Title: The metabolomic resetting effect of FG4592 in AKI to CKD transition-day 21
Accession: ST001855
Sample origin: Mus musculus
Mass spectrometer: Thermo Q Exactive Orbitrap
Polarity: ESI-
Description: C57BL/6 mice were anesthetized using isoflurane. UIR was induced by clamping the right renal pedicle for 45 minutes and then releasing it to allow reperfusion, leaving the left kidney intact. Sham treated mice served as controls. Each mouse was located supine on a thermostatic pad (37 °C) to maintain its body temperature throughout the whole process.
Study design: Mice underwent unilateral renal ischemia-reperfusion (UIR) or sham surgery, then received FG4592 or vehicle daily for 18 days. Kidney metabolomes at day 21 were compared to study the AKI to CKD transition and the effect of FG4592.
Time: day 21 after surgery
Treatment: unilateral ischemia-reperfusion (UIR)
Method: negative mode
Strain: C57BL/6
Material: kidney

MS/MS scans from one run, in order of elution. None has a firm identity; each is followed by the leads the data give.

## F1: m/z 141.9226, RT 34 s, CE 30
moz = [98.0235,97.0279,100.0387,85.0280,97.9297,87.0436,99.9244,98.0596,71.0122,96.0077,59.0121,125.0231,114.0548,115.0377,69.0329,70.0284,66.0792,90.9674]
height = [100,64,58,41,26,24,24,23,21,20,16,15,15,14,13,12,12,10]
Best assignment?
No confident match or formula. The spectrum may be mixed.

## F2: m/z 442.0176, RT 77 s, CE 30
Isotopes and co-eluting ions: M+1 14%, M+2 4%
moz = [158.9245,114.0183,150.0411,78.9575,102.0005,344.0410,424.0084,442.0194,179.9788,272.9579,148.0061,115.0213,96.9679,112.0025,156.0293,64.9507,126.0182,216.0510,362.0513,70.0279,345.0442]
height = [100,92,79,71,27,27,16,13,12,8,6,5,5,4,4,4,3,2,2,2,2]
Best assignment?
[M-H]- of C10H15N5O11P2, probably Guanosine diphosphate, Nc1nc(=O)c2ncn(C3OC(COP(=O)(O)OP(=O)(O)O)C(O)C3O)c2[nH]1. Likely class: Purine nucleotides.
Fragment ions: m/z 78.9575 O3P- metaphosphate; m/z 96.9679 H2O4P- dihydrogen phosphate; m/z 112.0025 C4H2NO3-; m/z 114.0183 C4H4NO3-
Possible structures for C10H15N5O11P2 [M-H]- (probability): Guanosine diphosphate, Nc1nc(=O)c2ncn(C3OC(COP(=O)(O)OP(=O)(O)O)C(O)C3O)c2[nH]1 (0.79); something else (0.21)

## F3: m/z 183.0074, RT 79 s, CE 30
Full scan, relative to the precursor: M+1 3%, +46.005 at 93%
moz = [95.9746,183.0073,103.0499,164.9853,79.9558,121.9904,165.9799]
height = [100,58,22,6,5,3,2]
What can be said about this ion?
Tentatively 2-amino-3-(sulfoamino)propanoic acid, NC(CNS(=O)(=O)O)C(=O)O (C3H8N2O5S, [M-H]-). Likely class: Carboxylic acids and derivatives.
Fragment ions: m/z 103.0499 C3H7N2O2- loss of SO3; m/z 183.0073 C3H7N2O5S- precursor
Possible structures for C3H8N2O5S [M-H]- (probability): 2-amino-3-(sulfoamino)propanoic acid, NC(CNS(=O)(=O)O)C(=O)O (0.61); something else (0.39)

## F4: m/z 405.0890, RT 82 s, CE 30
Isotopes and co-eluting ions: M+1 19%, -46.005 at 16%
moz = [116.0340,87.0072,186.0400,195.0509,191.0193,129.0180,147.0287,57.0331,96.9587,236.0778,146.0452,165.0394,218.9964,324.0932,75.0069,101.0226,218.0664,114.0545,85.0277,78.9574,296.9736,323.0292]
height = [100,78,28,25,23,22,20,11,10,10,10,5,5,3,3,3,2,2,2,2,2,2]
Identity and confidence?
By mass alone: 116.0340 C4H6NO3-, 87.0072 C3H3O3-, 57.0331 C3H5O-.

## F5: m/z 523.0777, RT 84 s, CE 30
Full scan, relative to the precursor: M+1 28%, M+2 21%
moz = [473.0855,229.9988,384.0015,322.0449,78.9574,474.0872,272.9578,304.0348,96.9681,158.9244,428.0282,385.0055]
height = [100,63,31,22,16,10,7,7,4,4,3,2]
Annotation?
Formula candidates: C26H20O10P-, score 0.34.

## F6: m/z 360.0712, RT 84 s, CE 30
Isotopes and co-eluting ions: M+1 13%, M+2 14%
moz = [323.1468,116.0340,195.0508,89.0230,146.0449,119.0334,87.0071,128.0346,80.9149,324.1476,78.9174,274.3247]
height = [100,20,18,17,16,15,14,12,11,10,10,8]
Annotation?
Ion formula probably C11H19ClNO10-. Another ion of the same compound would help confirm this. Much of the strong signal is not assigned to this ion.

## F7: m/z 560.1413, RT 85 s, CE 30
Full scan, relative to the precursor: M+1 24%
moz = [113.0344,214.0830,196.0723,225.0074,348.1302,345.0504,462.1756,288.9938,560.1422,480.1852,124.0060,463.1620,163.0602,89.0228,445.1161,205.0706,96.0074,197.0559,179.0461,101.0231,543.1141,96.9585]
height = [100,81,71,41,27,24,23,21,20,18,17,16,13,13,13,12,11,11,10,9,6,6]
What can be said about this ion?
Formula candidates: C23H32NO11P2-, score 0.29. Losses from the precursor: SO3 to 480.1852. By mass alone: 89.0228 C3H5O3-.

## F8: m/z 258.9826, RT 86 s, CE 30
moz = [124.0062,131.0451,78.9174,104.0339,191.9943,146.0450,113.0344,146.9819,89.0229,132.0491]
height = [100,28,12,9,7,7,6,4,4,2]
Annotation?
Formula candidates: C8H7N2O4S2-, score 0.13. Losses from the precursor: C6H12O6 to 78.9174.

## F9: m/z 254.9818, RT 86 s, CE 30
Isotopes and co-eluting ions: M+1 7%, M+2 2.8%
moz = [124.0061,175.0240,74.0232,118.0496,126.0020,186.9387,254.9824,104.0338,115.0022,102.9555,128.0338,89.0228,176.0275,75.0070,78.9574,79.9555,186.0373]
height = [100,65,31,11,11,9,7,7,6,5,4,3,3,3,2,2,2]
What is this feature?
The ion is C6H7O9S-. This scan alone may not settle the call. Much of the strong signal is not assigned to this ion.

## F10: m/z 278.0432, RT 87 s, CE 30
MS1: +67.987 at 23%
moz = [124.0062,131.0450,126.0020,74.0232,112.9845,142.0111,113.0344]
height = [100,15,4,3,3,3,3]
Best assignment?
Formula candidates: C8H12N3O6S-, score 0.18.

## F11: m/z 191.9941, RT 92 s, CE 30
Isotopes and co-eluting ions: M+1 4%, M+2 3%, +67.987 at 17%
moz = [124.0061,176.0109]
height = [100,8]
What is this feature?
Tentatively Taurine, NCCS(=O)(=O)O (C2H7NO3S, [M-H+HCOONa]-). Another ion of the same compound would help confirm this.
Fragment ions: m/z 124.0061 C2H6NO3S- loss of CHNaO2

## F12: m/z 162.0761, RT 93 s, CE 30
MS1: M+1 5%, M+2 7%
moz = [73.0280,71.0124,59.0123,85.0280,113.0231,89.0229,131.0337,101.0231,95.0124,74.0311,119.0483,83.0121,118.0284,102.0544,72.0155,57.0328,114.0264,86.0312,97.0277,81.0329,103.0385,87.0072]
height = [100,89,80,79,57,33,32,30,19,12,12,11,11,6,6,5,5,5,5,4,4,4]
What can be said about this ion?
C6H12NO4-; most likely C6H13NO4 as [M-H]-. No structure assigned. Likely class: Organooxygen compounds.
Fragment ions: m/z 57.0328 C3H5O- loss of C3H7NO3; m/z 59.0123 C2H3O2- loss of C4H9NO2; m/z 71.0124 C3H3O2- loss of C3H9NO2; m/z 73.0280 C3H5O2- loss of C3H7NO2; m/z 81.0329 C5H5O- loss of CH7NO3; m/z 83.0121 C4H3O2- loss of C2H9NO2; m/z 85.0280 C4H5O2- loss of C2H7NO2; m/z 87.0072 C3H3O3- loss of C3H9NO; m/z 89.0229 C3H5O3- loss of C3H7NO; m/z 95.0124 C5H3O2- loss of CH9NO2; m/z 97.0277 C5H5O2- loss of CH7NO2; m/z 101.0231 C4H5O3- loss of C2H7NO; m/z 102.0544 C4H8NO2- loss of C2H4O2; m/z 103.0385 C4H7O3- loss of C2H5NO; m/z 113.0231 C5H5O3- loss of CH7NO; m/z 131.0337 C5H7O4- loss of CH5N

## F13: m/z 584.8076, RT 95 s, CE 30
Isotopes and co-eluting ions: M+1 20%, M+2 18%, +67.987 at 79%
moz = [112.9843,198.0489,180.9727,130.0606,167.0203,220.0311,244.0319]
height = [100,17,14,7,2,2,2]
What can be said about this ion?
Reads as inorganic or metal-containing ion.

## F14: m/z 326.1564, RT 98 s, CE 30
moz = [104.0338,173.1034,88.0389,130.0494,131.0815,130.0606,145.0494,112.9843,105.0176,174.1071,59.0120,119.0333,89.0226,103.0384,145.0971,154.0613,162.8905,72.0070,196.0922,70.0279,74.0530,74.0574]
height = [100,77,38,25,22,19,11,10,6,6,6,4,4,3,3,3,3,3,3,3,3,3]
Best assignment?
Formula candidates: C11H24N3O8-, score 0.09. By mass alone: 105.0176 C3H5O4-, 104.0338 C3H6NO3-, 88.0389 C3H6NO2-, 59.0120 C2H3O2-. The spectrum may be mixed.

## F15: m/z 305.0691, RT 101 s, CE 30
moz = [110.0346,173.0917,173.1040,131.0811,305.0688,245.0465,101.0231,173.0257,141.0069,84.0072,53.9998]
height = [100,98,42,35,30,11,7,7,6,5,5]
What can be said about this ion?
By mass alone: 84.0072 C3H2NO2-. The spectrum may be mixed.

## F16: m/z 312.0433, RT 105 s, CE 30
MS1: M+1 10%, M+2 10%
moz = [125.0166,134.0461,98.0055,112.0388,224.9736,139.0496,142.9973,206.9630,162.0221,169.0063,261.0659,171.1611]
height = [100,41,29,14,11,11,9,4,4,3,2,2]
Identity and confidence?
By mass alone: 142.9973 C5H3O5-.

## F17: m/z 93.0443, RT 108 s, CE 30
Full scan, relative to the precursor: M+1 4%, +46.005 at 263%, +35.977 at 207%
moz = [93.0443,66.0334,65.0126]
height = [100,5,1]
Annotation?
Ion formula probably C5H5N2-. Possibly formed in the source.
Fragment ions: m/z 65.0126 C3HN2- loss of C2H4; m/z 66.0334 C4H4N- loss of HCN; m/z 93.0443 C5H5N2- precursor

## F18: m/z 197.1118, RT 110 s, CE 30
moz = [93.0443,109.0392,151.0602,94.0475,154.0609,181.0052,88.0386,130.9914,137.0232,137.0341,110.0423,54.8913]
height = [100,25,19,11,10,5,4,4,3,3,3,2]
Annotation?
C9H14N3O2-; most likely C9H15N3O2 as [M-H]-. No structure assigned. Likely class: Carboxylic acids and derivatives. What was isolated is the M+1 isotope of that ion. The spectrum may be mixed.

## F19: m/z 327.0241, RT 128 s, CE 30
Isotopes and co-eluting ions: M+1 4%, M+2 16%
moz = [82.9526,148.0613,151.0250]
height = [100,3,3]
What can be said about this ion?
Reads as inorganic or metal-containing ion.

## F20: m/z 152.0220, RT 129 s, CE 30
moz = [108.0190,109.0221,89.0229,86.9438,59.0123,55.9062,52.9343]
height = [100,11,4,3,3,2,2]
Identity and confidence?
Ion formula probably C4H2N5O2-. The spectrum may be mixed.

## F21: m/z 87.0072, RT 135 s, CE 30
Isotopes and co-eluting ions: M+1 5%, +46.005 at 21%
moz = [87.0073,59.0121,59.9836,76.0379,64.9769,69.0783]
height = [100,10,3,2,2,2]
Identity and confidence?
Formula candidates: C3H3O3-, score 0.75. Top candidate: [M-H]- of C3H4O3. Losses from the precursor: CO to 59.0121. By mass alone: 59.0121 C2H3O2-.

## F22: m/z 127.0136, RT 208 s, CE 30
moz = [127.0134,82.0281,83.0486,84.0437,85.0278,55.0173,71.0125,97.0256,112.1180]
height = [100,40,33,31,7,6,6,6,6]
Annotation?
By mass alone: 71.0125 C3H3O2-, 55.0173 C3H3O-.
